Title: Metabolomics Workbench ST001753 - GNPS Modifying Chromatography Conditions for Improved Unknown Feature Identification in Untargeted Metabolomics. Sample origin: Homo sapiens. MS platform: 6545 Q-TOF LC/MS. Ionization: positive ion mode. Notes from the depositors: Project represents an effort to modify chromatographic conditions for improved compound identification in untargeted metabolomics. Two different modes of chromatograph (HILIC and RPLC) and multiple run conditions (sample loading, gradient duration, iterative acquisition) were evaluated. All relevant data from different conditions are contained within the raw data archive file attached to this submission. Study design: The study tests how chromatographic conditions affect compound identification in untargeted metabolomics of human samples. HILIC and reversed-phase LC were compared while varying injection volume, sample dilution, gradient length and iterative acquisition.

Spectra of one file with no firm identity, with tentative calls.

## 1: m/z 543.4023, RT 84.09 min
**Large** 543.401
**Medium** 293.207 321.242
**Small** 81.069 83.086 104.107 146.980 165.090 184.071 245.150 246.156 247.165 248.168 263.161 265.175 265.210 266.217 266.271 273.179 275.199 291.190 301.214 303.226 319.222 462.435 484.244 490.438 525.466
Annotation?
Small ions: 104.107 C5H14NO+, 83.086 C6H11+.

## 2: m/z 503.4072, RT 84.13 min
**Large** 503.408 [C32H55O4+ (precursor)]
**Medium** 46.065 57.070 [C4H9+] 109.102 [C8H13+] 111.117 [C8H15+] 135.117 [C10H15+] 149.130 233.223 391.278 397.312 467.387 [C32H51O2+ (loss of 2 H2O)] 485.398 [C32H53O3+ (loss of H2O)]
**Small** 59.050 [C3H7O+] 69.070 [C5H9+] 83.085 [C6H11+] 95.086 [C7H11+] 123.080 [C8H11O+] 133.100 [C10H13+] 157.101 [C12H13+] 159.112 201.161 277.214 [C18H29O2+] 291.230 [C19H31O2+] 361.307 [C24H41O2+] 419.309 443.386 [C30H51O2+ (loss of C2H4O2)] 449.376 [C32H49O+ (loss of 3 H2O)] 468.393
Annotation?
Ion formula probably C32H55O4+. Estimated probability 0.63.

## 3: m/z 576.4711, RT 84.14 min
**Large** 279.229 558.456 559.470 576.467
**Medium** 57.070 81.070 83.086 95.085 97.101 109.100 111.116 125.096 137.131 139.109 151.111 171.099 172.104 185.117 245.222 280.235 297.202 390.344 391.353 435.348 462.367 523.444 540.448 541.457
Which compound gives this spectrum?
Losses from the precursor: H2O to 558.456, 2 H2O to 540.448. Small ions: 111.116 C8H15+, 97.101 C7H13+, 95.085 C7H11+, 83.086 C6H11+, 81.070 C6H9+, 57.070 C4H9+.

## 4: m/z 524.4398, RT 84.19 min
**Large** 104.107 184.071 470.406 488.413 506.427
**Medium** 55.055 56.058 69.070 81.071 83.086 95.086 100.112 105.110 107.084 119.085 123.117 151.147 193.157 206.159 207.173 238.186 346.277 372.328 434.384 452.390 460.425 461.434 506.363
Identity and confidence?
Losses from the precursor: H2O to 506.427, 3 H2O to 470.406, CH2O2 + H2O to 460.425. Small ions: 123.117 C9H15+, 119.085 C9H11+, 104.107 C5H14NO+, 100.112 C6H14N+, 95.086 C7H11+, 83.086 C6H11+, 81.071 C6H9+, 69.070 C5H9+, 55.055 C4H7+.

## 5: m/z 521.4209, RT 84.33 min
**Large** 503.408 [C32H55O4+ (loss of H2O)] 521.417 [C32H57O5+ (precursor)]
**Medium** 67.054 [C5H7+] 69.070 [C5H9+] 95.085 [C7H11+] 97.101 [C7H13+] 109.101 [C8H13+] 111.117 [C8H15+] 123.116 [C9H15+] 147.116 [C11H15+] 175.148 [C13H19+] 184.072 [C9H12O4+•] 205.156 221.150 239.160 265.216 [C17H29O2+] 279.229 [C18H31O2+] 323.256 [C20H35O3+] 391.355 [C26H47O2+] 407.315 [C25H43O4+] 467.382 485.396 [C32H53O3+ (loss of 2 H2O)] 486.398 504.408
**Small** 81.071 [C6H9+] 135.115 173.132 [C13H17+] 361.309 [C24H41O2+]
Identity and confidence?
Ion formula probably C32H57O5+. Estimated probability 0.58.

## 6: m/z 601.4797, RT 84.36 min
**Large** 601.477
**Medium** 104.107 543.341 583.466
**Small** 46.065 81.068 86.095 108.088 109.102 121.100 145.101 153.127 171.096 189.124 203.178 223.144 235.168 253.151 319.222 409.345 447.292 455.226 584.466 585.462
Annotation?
Losses from the precursor: H2O to 583.466. Small ions: 145.101 C11H13+, 109.102 C8H13+, 104.107 C5H14NO+, 46.065 C2H8N+.

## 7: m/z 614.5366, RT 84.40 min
**Large** 263.236 [C18H31O+] 281.246 [C18H33O2+]
**Medium** 69.071 [C5H9+] 83.086 [C6H11+] 97.101 [C7H13+] 111.117 [C8H15+] 155.106 [C9H15O2+] 179.142 [C12H19O+] 193.158 [C13H21O+] 207.173 [C14H23O+] 245.225 [C18H29+] 282.249 299.256 [C18H35O3+]
**Small** 57.070 71.086 81.070 95.085 121.101 125.132 [C9H17+] 133.101 139.111 157.121 163.147 165.127 [C11H17O+] 185.154 197.152 211.170 335.217
Annotation?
Likely formula C18H34O3 ([2M+NH4]+, ion C36H72NO6+). Likely class: Fatty Acyls. This ion alone may not settle the call. Estimated probability 0.73.

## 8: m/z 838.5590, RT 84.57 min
**Large** 184.072 [C5H15NO4P+] 838.555 [C46H81NO10P+ (precursor)]
**Medium** 655.483 [C41H68O4P+] 779.476 820.547 [C46H79NO9P+ (loss of H2O)]
**Small** 86.097 [C5H12N+] 104.106 740.483 780.518 [C43H75NO9P+ (loss of C3H6O)]
Annotation?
Ion formula probably C46H81NO10P+. Estimated probability 0.53.

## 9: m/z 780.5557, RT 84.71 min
**Large** 184.073 [C5H15NO4P+] 780.551 [C44H79NO8P+ (precursor)]
**Small** 86.097
Which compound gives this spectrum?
Likely formula C44H78NO8P ([M+H]+, ion C44H79NO8P+). Likely class: Glycerophospholipids. Estimated probability 0.90.

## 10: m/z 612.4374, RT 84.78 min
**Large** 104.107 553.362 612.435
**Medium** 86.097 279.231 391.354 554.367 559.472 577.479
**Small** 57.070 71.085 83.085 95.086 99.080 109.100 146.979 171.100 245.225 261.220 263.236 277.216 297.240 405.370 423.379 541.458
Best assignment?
Losses from the precursor: C3H9N to 553.362. Small ions: 104.107 C5H14NO+, 86.097 C5H12N+.

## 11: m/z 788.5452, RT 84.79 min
**Large** 184.073 [C5H15NO4P+] 788.543 [C42H79NO10P+ (precursor)]
**Medium** 742.434
**Small** 104.106 135.080 743.433 756.549
What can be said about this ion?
Probably PS 36:2, C42H78NO10P, as [M+H]+. Estimated probability 0.82.

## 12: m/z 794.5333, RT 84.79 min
**Large** 794.530 [C42H78NNaO9P+ (precursor)]
**Medium** 86.096 [C5H12N+] 184.072 611.463 735.457 [C39H69NaO9P+ (loss of C3H9N)] 776.520 [C42H76NNaO8P+ (loss of H2O)]
**Small** 45.033 57.070 98.983 117.091 125.131 133.085 146.982 155.081 163.112 169.190 177.111 221.134 223.140 313.272 495.155 535.427 612.463 727.531 [C41H76O8P+ (loss of CH2NNaO)] 732.855 736.456 [C38H68NNaO9P+ (loss of C4H10)] 740.339 777.527
What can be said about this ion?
Probably PC 34:3;O, C42H78NO9P, as [M+Na]+. Estimated probability 0.74.

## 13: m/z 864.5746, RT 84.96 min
**Large** 864.569 [C46H84NNaO10P+ (precursor)]
**Medium** 184.072 681.505 805.498 [C43H75NaO10P+ (loss of C3H9N)]
**Small** 67.054 [C5H7+] 86.096 [C5H12N+] 87.100 104.105 105.070 106.989 124.999 441.295 446.359 501.391 506.348 537.394 628.404 653.480 669.480 682.535 728.376 775.923 796.526 806.503 806.724 828.554 846.554 [C46H82NNaO9P+ (loss of H2O)] 856.412
Identity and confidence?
Ion formula probably C46H84NNaO10P+. Estimated probability 0.55.

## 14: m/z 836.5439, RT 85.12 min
**Large** 777.466 [C43H70O10P+ (loss of C3H9N)] 836.540 [C46H79NO10P+ (precursor)]
**Medium** 86.096 [C5H12N+] 184.072 [C5H15NO4P+] 653.474
**Small** 43.042 71.072 89.058 124.998 [C2H6O4P+] 177.109 185.077 186.074 207.063 299.141 301.219 376.291 493.475 527.260 586.398 755.604 759.431 778.470 778.515 784.474 802.626 804.538 818.531 [C46H77NO9P+ (loss of H2O)] 819.534
Annotation?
Probably PC 38:7;O2, C46H78NO10P, as [M+H]+. Estimated probability 0.74.

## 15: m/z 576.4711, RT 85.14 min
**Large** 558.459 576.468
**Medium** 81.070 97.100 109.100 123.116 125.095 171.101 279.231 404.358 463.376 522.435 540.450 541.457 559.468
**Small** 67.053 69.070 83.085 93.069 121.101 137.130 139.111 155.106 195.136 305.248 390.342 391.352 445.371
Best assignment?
Losses from the precursor: H2O to 558.459, 2 H2O to 540.450, 3 H2O to 522.435. Small ions: 123.116 C9H15+, 121.101 C9H13+, 97.100 C7H13+, 83.085 C6H11+, 81.070 C6H9+, 69.070 C5H9+. Formula candidates: C34H62N3O4+ (100% of fragment height).
